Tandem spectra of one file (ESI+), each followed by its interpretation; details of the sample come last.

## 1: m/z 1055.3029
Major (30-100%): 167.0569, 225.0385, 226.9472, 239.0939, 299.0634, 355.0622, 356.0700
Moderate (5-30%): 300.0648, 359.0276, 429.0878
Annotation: Likely siloxane background ion. It comes off at 8.9 min.

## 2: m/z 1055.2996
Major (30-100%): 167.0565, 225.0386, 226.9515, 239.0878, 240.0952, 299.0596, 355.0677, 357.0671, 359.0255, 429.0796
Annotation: Likely siloxane background ion. A better scan would help confirm this. It comes off at 8.8 min.

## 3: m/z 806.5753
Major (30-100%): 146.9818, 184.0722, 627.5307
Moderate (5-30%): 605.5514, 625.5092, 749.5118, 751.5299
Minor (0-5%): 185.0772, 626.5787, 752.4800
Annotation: C46H81NO8P+; most likely C46H80NO8P as [M+H]+. No structure assigned. It comes off at 7.7 min.

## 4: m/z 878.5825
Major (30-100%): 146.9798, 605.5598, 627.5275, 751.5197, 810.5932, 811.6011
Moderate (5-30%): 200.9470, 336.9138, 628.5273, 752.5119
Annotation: Tentative composition C47H86NNaO10P+. Another ion of the same compound would help confirm this. It comes off at 8.7 min.

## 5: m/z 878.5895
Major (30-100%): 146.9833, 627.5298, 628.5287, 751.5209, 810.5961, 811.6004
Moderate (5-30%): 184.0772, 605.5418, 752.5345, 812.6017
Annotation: Tentative composition C47H86NNaO10P+. Another ion of the same compound would help confirm this. It comes off at 8.1 min.

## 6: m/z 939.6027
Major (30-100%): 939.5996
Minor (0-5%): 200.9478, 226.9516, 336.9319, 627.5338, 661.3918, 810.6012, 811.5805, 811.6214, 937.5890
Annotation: Tentative composition C51H88O13P+. A better scan would help confirm this. It comes off at 8.6 min.

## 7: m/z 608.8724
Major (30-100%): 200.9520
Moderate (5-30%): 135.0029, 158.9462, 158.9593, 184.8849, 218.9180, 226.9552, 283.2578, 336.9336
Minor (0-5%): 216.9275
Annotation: Likely inorganic or metal-containing ion. It comes off at 9.1 min.

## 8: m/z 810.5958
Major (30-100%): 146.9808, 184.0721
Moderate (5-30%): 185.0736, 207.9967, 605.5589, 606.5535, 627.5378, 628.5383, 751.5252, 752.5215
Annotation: Losses from the precursor: C3H9N to 751.5252. C46H85NO8P+; most likely C46H84NO8P as [M+H]+. No structure assigned. Class: Glycerophospholipids. A better scan would help confirm this. It comes off at 6.6 min.

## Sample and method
Instrument: maXis
This injection: method: positive mode LC-MS/MS, maXis; run type: blank
Project: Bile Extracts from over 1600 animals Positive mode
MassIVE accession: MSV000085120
